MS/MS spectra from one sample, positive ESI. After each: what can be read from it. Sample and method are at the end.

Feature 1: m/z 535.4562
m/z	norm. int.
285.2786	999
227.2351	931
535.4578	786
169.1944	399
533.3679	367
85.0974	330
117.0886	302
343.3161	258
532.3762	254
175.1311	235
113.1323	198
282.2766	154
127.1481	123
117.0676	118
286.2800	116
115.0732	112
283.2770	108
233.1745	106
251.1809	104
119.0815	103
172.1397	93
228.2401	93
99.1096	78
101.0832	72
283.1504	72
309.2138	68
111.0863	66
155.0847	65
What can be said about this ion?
Small ions: 169.1944 C12H25+, 155.0847 C12H11+, 113.1323 C8H17+. RT = 684 s

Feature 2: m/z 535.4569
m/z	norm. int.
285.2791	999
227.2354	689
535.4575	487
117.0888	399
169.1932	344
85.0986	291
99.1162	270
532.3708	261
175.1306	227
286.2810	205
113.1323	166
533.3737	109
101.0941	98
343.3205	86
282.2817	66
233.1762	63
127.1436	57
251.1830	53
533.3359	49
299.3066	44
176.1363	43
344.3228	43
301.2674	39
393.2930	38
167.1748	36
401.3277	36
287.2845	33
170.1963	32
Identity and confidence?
Small ions: 169.1932 C12H25+, 113.1323 C8H17+, 99.1162 C7H15+. RT = 685 s

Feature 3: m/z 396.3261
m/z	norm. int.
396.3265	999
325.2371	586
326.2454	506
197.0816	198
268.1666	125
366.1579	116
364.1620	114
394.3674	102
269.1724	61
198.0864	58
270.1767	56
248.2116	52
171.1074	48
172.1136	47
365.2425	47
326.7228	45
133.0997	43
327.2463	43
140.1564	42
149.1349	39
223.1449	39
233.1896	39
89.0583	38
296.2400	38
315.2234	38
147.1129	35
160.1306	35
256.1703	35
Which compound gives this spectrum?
Candidate ion formulas, none certain: C27H42NO+ (score 0.66, explains 44%). If right, neutral C27H41NO, [M+H]+. If C27H42NO+: fragments: 326.2454 C22H32NO+, 268.1666 C18H22NO+, 133.0997 C10H13+. RT = 680 s

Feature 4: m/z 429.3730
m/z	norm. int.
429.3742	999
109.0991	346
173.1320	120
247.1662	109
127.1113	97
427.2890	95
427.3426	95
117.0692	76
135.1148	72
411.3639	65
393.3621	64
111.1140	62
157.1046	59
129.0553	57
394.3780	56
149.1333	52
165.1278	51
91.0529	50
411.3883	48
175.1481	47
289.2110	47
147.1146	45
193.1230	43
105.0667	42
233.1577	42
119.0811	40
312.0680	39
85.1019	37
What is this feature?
Small ions: 173.1320 C13H17+, 127.1113 C8H15O+, 119.0811 C4H11N2O2+, 117.0692 C9H9+, 91.0529 C7H7+. RT = 692 s

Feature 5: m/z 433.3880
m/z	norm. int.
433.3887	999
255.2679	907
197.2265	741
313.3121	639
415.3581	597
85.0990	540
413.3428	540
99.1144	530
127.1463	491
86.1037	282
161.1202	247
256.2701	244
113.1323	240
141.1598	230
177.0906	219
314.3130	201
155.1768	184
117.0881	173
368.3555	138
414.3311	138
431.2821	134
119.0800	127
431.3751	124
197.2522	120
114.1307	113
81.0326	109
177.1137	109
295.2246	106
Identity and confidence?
Small ions: 119.0800 C4H11N2O2+, 113.1323 C8H17+. RT = 677 s

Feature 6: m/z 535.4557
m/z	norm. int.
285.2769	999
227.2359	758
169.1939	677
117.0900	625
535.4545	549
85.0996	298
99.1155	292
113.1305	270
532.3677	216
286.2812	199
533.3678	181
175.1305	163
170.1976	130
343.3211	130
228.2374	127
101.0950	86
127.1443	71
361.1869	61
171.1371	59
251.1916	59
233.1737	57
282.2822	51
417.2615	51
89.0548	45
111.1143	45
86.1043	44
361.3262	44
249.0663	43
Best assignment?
Candidate ion formulas, none certain: C30H63O7+ (score 0.64, explains 51%). If right, neutral C30H62O7, [M+H]+. If C30H63O7+: main product ions: 285.2769 C18H37O2+, 233.1737 C12H25O4+, 227.2359 C15H31O+, 171.1371 C10H19O2+, 169.1939 C12H25+, 117.0900 C6H13O2+, 101.0950 C6H13O+, 99.1155 C7H15+. RT = 687 s

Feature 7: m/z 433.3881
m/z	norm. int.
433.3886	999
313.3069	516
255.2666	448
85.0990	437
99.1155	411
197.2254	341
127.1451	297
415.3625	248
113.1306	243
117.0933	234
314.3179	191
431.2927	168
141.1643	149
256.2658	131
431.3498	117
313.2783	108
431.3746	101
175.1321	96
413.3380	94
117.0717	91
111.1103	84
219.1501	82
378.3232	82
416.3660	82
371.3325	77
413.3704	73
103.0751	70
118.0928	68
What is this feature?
Small ions: 103.0751 C5H11O2+, 99.1155 C7H15+. RT = 679 s

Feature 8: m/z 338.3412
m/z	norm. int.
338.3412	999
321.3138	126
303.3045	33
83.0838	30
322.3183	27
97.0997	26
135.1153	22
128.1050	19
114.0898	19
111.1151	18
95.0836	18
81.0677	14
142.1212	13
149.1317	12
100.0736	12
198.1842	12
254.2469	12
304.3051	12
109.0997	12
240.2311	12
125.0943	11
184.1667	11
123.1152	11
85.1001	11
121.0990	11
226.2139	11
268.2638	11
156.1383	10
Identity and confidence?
A weak lead: FA 22:1 amide, C22H43NO, [M+H]+. RT = 695 s.
Assigned peaks: 85.1001 = C6H13+; 97.0997 = C7H13+; 109.0997 = C8H13+; 111.1151 = C8H15+; 114.0898 = C6H12NO+; 123.1152 = C9H15+; 125.0943 = C8H13O+; 135.1153 = C10H15+; 142.1212 = C8H16NO+; 149.1317 = C11H17+; 198.1842 = C12H24NO+; 240.2311 = C15H30NO+; 254.2469 = C16H32NO+; 321.3138 = C22H41O+; 338.3412 = C22H44NO+ precursor

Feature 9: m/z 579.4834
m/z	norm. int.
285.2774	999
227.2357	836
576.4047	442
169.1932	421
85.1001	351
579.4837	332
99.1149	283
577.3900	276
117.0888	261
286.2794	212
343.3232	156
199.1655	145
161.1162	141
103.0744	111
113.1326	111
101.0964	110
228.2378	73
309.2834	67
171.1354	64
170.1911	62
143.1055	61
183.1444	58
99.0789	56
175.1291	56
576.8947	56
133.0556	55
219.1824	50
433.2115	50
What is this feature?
Small ions: 169.1932 C12H25+, 161.1162 C8H17O3+, 143.1055 C8H15O2+, 103.0744 C5H11O2+, 85.1001 C6H13+. RT = 683 s

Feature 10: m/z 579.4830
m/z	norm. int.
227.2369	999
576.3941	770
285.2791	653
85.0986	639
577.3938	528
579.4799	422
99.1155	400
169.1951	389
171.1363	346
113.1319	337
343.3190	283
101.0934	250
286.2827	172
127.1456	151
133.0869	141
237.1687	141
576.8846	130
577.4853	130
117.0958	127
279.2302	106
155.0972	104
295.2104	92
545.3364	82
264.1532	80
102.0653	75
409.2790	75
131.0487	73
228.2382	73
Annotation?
Small ions: 113.1319 C8H17+, 102.0653 C3H8N3O+, 99.1155 C7H15+. RT = 682 s

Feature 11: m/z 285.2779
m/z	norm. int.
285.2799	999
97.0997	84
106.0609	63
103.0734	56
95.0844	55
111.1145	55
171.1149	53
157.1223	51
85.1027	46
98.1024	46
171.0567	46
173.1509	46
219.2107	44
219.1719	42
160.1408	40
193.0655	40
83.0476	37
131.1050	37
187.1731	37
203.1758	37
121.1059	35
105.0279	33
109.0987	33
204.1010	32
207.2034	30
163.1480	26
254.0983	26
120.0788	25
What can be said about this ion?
No annotation. RT = 676 s

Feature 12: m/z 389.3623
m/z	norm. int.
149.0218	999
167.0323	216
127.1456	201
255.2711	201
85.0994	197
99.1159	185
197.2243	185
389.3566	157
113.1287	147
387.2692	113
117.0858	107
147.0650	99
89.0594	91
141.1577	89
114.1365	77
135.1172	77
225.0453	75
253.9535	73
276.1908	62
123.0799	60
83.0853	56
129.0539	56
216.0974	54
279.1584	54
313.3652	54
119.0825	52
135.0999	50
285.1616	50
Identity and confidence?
Small ions: 129.0539 C6H9O3+, 123.0799 C8H11O+, 99.1159 C7H15+, 89.0594 C4H9O2+, 83.0853 C6H11+. RT = 684 s

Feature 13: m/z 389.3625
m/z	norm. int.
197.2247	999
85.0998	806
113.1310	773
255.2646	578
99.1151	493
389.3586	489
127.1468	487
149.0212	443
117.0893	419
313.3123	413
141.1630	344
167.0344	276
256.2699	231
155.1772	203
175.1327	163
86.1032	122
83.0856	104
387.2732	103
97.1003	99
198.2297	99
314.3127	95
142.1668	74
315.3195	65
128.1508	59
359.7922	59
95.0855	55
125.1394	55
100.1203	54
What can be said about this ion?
Best ion formula, uncertain: C23H49O4+. RT = 683 s.
Ranked candidates for C23H48O4 [M+H]+: CCCCCCCCCCCCCCOCC(C)OCC(C)OCC(C)O, p=11%; 2-[2-(2-tetradecoxypropoxy)propoxy]propan-1-ol, CCCCCCCCCCCCCCOC(C)COC(C)COC(C)CO, p=3%; other, p=86%
Assigned peaks: 83.0856 = C6H11+; 85.0998 = C6H13+; 95.0855 = C7H11+; 97.1003 = C7H13+; 113.1310 = C8H17+; 117.0893 = C6H13O2+; 127.1468 = C9H19+; 141.1630 = C10H21+; 197.2247 = C14H29+; 389.3586 = C23H49O4+ precursor

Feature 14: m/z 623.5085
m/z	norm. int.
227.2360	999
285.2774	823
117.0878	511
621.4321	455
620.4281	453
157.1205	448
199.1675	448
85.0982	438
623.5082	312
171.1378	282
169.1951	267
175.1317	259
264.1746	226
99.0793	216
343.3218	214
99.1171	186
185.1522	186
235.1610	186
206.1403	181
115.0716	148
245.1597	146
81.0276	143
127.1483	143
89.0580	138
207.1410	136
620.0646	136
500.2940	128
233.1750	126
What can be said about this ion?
No annotation. RT = 680 s

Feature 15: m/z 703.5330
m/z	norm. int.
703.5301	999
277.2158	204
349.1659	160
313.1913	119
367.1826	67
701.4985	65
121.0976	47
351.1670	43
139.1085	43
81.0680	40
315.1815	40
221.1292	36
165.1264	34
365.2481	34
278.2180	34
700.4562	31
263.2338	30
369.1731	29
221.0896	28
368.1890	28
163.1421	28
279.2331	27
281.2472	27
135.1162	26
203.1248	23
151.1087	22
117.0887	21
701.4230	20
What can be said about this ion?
Small ions: 165.1264 C11H17O+, 135.1162 C10H15+. RT = 695 s

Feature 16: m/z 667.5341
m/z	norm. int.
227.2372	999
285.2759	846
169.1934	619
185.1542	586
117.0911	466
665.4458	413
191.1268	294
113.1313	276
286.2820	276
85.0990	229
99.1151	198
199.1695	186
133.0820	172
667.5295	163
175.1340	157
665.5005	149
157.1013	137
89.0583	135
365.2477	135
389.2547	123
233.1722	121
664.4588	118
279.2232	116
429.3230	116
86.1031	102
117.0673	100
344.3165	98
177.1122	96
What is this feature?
Ion C36H75O10+, likely [M+H]+ of C36H74O10; structure open. RT = 677 s

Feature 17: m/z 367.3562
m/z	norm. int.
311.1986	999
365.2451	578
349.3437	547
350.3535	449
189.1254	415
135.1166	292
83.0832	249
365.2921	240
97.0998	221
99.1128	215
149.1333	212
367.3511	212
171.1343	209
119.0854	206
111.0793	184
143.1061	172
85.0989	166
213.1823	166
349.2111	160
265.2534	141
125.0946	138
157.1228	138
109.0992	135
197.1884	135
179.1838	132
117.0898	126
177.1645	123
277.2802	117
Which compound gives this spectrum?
Best ion formula, uncertain: C24H47O2+. Much of the strong signal is not assigned to this ion. RT = 676 s

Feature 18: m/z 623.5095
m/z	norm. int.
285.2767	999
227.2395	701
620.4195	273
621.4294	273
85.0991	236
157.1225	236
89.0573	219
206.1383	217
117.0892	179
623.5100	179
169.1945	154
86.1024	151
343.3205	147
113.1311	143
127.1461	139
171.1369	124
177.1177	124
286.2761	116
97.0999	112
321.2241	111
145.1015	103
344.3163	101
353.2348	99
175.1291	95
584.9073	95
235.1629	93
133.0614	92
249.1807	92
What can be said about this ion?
Small ions: 171.1369 C10H19O2+, 169.1945 C12H25+, 113.1311 C8H17+, 97.0999 C7H13+. RT = 679 s

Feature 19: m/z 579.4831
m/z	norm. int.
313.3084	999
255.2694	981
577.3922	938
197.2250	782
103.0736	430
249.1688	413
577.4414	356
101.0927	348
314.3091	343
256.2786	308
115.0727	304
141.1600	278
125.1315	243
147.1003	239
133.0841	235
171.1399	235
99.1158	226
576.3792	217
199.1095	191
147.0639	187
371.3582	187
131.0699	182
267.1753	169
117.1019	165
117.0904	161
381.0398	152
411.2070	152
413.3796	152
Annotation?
Small ions: 131.0699 C6H11O3+, 125.1315 C9H17+, 117.1019 C5H13N2O+, 117.0904 C6H13O2+, 99.1158 C7H15+. RT = 691 s

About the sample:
Study organism: Sediment community
Instrument: maXis
Run details: extract: ethyl acetate; method: maXis; material: sediment extract
Title: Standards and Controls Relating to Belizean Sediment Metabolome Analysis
